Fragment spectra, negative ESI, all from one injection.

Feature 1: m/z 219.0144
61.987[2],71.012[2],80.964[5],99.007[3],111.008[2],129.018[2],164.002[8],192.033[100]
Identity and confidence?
Ion formula C7H7O8-; adduct and structure open. This scan alone may not settle the call. Some main peaks are unassigned, so the spectrum may be mixed. The spectrum may be mixed. Eluted at 228 s. Collision energy 30.

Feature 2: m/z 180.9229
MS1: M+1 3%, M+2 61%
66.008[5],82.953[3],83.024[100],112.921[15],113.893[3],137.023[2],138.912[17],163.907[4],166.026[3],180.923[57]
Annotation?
Neutral losses: C2H2O to 138.912. Eluted at 100 s. Collision energy 30.

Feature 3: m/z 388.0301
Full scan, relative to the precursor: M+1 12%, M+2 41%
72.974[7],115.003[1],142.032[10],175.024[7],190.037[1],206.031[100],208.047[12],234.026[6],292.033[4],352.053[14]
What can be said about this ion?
Neutral losses: HCl to 352.053. Formula candidates: C12H19ClNO7S2- (100% of fragment height). Eluted at 88 s. Collision energy 30.

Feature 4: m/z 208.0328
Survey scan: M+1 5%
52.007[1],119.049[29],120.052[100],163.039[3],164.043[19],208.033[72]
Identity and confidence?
Ion formula C10H7O5-; adduct and structure open. What was isolated is the M+1 isotope of that ion. Eluted at 265 s. Collision energy 30.

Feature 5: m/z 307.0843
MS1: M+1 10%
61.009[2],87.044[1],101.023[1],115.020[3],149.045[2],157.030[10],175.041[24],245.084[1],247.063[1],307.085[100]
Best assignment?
Neutral losses: C5H8O4 to 175.041. Formula candidates: C12H19O7S- (100% of fragment height). Eluted at 330 s. Collision energy 30.

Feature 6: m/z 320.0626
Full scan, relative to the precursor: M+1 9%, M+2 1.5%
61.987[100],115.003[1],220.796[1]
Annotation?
Tentative composition C11H14NO10-. This scan alone may not settle the call. Eluted at 86 s. Collision energy 30.

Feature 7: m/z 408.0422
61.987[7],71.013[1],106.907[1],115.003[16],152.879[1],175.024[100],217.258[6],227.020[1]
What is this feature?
Fragments with one fitting formula: 115.003 C4H3O4-. Formula candidates: C13H14NO14- (80% of fragment height); C14H18NO9S2- (80% of fragment height). Eluted at 203 s. Collision energy 30.

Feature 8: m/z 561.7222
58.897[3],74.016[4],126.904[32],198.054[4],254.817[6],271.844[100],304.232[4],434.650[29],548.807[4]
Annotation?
Reads as inorganic or metal-containing ion. Eluted at 74 s. Collision energy 30.

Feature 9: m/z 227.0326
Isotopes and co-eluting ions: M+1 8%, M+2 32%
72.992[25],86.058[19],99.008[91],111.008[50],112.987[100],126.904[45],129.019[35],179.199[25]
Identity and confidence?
C7H12ClO6-; most likely C7H12O6 as [M+Cl]-. No structure assigned. Another ion of the same compound would help confirm this. Eluted at 103 s. Collision energy 30.
Peak assignments: 72.992: C2HO3-; 99.008: C4H3O3-; 111.008: C5H3O3-; 112.987: C4HO4-; 129.019: C5H5O4- loss of C2H7ClO2

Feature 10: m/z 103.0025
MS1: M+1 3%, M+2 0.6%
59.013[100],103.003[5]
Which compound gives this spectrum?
Tentative composition C3H3O4-. May be an in-source fragment. Eluted at 271 s. Collision energy 30.
Peak assignments: 59.013: C2H3O2- loss of CO2; 103.003: C3H3O4- (precursor)

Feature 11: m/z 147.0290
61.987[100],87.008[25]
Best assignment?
Tentative composition C5H7O5-. This scan alone may not settle the call. Some main peaks are unassigned, so the spectrum may be mixed. The spectrum may be mixed. Eluted at 137 s. Collision energy 30.

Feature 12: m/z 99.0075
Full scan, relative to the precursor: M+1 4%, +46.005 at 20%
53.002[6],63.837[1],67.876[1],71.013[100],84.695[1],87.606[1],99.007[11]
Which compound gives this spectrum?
Ion formula C4H3O3-; adduct and structure open. Eluted at 282 s. Collision energy 30.
Peak assignments: 53.002: C3HO- loss of CH2O2; 71.013: C3H3O2- loss of CO; 99.007: C4H3O3- (precursor)

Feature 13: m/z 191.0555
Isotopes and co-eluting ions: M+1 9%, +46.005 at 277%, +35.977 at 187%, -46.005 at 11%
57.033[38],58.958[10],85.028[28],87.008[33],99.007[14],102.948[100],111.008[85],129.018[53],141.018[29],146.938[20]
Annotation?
Ion formula C7H11O6-; adduct and structure open. Eluted at 109 s. Collision energy 30.
Peak assignments: 57.033: C3H5O-; 85.028: C4H5O2-; 87.008: C3H3O3-; 99.007: C4H3O3- loss of C3H8O3; 111.008: C5H3O3- loss of C2H8O3; 129.018: C5H5O4- loss of C2H6O2; 141.018: C6H5O4- loss of CH6O2

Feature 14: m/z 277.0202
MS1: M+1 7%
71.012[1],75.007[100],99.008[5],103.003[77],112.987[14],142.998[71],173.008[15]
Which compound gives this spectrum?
C9H9O10-; most likely C9H10O10 as [M-H]-. No structure assigned. Eluted at 305 s. Collision energy 30.
Peak assignments: 75.007: C2H3O3-; 99.008: C4H3O3-; 103.003: C3H3O4-; 112.987: C4HO4-; 142.998: C5H3O5-; 173.008: C6H5O6-

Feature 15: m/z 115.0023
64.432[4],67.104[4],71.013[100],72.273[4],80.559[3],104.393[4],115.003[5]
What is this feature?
Ion formula C4H3O4-; adduct and structure open. May be an in-source fragment. Eluted at 360 s. Collision energy 30.
Peak assignments: 71.013: C3H3O2- loss of CO2; 115.003: C4H3O4- (precursor)

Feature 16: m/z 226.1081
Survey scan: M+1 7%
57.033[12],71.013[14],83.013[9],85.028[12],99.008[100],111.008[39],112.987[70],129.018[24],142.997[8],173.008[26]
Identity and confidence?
Formula candidates: C11H16NO4- (81% of fragment height). Under C11H16NO4-: main product ions: 129.018 C5H5O4-, 112.987 C4HO4-, 111.008 C5H3O3-, 99.008 C4H3O3-, 85.028 C4H5O2-, 83.013 C4H3O2-, 71.013 C3H3O2-, 57.033 C3H5O-. Eluted at 324 s. Collision energy 30.

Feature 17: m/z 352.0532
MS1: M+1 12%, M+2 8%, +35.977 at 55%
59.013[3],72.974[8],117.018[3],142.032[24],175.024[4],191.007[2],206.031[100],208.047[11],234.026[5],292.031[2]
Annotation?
Formula candidates: C12H18NO7S2- (100% of fragment height). Eluted at 87 s. Collision energy 30.

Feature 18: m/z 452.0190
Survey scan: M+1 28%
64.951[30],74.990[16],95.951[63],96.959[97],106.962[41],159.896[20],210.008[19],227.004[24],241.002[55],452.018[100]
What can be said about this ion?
Reads as inorganic or metal-containing ion. Eluted at 346 s. Collision energy 30.

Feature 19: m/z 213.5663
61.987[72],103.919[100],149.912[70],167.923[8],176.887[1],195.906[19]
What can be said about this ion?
Reads as inorganic or metal-containing ion. The spectrum may be mixed. Eluted at 167 s. Collision energy 30.

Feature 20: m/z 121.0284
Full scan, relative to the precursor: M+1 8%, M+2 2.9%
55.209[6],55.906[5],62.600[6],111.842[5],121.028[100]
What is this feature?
Ion formula C7H5O2-; adduct and structure open. May be an in-source fragment. Eluted at 111 s. Collision energy 30.

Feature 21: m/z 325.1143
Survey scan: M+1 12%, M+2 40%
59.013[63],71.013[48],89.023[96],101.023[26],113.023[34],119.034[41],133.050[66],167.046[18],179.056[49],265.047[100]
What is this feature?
Ion formula C12H21O10-; adduct and structure open. Eluted at 323 s. Collision energy 30.
Peak assignments: 59.013: C2H3O2-; 71.013: C3H3O2-; 89.023: C3H5O3-; 101.023: C4H5O3-; 113.023: C5H5O3-; 119.034: C4H7O4-; 133.050: C5H9O4-; 179.056: C6H11O6-

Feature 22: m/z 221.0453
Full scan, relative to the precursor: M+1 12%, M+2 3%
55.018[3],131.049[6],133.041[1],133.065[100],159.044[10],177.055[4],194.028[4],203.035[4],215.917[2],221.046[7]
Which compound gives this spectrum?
[M-H]- of C11H10O5, probably 2-Succinylbenzoate, O=C(O)CCC(=O)c1ccccc1C(=O)O. Likely class: Organooxygen compounds. Eluted at 220 s. Collision energy 30.
Ranked candidates for C11H10O5 [M-H]-: 2-Succinylbenzoate, O=C(O)CCC(=O)c1ccccc1C(=O)O: 74%; other: 26%
Peak assignments: 131.049: C9H7O- loss of C2H2O4; 133.065: C9H9O- loss of C2O4; 159.044: C10H7O2- loss of CH2O3; 221.046: C11H9O5- (precursor)

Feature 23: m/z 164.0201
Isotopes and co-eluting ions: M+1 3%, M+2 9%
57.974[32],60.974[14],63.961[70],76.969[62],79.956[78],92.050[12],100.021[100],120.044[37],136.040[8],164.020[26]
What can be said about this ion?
Reads as inorganic or metal-containing ion. Eluted at 96 s. Collision energy 30.

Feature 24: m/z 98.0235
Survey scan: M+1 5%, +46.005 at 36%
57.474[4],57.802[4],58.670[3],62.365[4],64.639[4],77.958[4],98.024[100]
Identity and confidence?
Tentative composition C4H4NO2-. May be an in-source fragment. Eluted at 86 s. Collision energy 30.

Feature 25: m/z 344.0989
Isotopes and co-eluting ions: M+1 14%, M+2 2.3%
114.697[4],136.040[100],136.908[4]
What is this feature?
Tentative composition C14H18NO9-. This scan alone may not settle the call. Eluted at 226 s. Collision energy 30.
Ranked candidates for C13H17NO7 [M+HCOO]-: NC(=O)c1ccc(OC2OC(CO)C(O)C(O)C2O)cc1: 20%; anthraniloyl-O-glucose, Nc1ccccc1C(=O)OC1OC(CO)C(O)C(O)C1O: 8%; NC(=O)c1cccc(OC2OC(CO)C(O)C(O)C2O)c1: 8%; p-PAPA-Glc, Nc1ccc(C(=O)OC2OC(CO)C(O)C(O)C2O)cc1: 3%; other: 61%
Peak assignments: 136.040: C7H6NO2-

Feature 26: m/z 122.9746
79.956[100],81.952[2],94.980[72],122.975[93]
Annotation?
C2H3O4S-; most likely C2H4O4S as [M-H]-. No structure assigned. This scan alone may not settle the call. Eluted at 258 s. Collision energy 30.
Ranked candidates for C2H4O4S [M-H]-: Sulfoacetaldehyde, O=CCS(=O)(=O)O: 35%; oxirane-2-sulfonic acid, O=S(=O)(O)C1CO1: 4%; other: 61%
Peak assignments: 94.980: CH3O3S- loss of CO; 122.975: C2H3O4S- (precursor)

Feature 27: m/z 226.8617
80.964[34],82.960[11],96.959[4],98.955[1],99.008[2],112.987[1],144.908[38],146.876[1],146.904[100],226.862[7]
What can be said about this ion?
Reads as inorganic or metal-containing ion. Eluted at 360 s. Collision energy 30.

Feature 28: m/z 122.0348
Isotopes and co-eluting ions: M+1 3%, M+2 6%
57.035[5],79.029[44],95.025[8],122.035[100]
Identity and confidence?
Tentative composition C5H4N3O-. Eluted at 78 s. Collision energy 30.
Ranked candidates for C5H5N3O [M-H]-: Pyrazinamide, NC(=O)c1cnccn1: 30%; other: 70%
Peak assignments: 79.029: C4H3N2- loss of HNCO; 95.025: C4H3N2O- loss of HCN; 122.035: C5H4N3O- (precursor)

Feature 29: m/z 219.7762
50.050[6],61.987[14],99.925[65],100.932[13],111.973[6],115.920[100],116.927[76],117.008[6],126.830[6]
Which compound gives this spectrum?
Reads as inorganic or metal-containing ion. Eluted at 208 s. Collision energy 30.

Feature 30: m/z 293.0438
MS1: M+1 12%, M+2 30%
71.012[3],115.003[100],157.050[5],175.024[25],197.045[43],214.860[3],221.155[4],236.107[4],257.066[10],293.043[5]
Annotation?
Formula candidates: C10H14O8P- (70% of fragment height); C11H14ClO7- (78% of fragment height); C12H10ClN4O3- (82% of fragment height). Top candidate: [M-H]- of C10H15O8P. Under C10H14O8P-: assigned ions: 197.045 C9H9O5-, 157.050 C7H9O4-, 115.003 C4H3O4-. Eluted at 86 s. Collision energy 30.

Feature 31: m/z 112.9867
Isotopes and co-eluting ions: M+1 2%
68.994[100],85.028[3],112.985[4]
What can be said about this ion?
Tentatively Trifluoroacetic acid, O=C(O)C(F)(F)F or a related isomer (C2HF3O2, [M-H]-). Likely class: Carboxylic acids and derivatives. Eluted at 89 s. Collision energy 30.
Ranked candidates for C2HF3O2 [M-H]-: Trifluoroacetic acid, O=C(O)C(F)(F)F: 49%; other: 51%
Peak assignments: 68.994: CF3- loss of CO2; 112.985: C2F3O2- (precursor)

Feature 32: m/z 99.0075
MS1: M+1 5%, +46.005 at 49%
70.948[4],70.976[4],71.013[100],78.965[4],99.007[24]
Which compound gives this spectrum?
Ion formula C4H3O3-; adduct and structure open. This scan alone may not settle the call. Eluted at 88 s. Collision energy 30.
Peak assignments: 71.013: C3H3O2- loss of CO; 99.007: C4H3O3- (precursor)

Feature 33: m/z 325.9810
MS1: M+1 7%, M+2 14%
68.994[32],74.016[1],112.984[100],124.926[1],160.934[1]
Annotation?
Reads as inorganic or metal-containing ion. Eluted at 84 s. Collision energy 30.

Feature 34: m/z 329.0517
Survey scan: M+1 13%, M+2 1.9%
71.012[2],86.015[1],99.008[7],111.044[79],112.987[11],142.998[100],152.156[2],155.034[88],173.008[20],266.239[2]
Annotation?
Tentative composition C13H13O10-. Eluted at 90 s. Collision energy 30.
Peak assignments: 99.008: C4H3O3-; 111.044: C6H7O2-; 112.987: C4HO4-; 142.998: C5H3O5-; 155.034: C7H7O4-; 173.008: C6H5O6-

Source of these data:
Source: Arabidopsis thaliana
Mass spectrometer: Thermo Q Exactive HF hybrid Orbitrap
Method: HILIC amide, negative mode
Material: plant tissue
Project: Arabidopsis Nit1 knockout metabolomics
Repository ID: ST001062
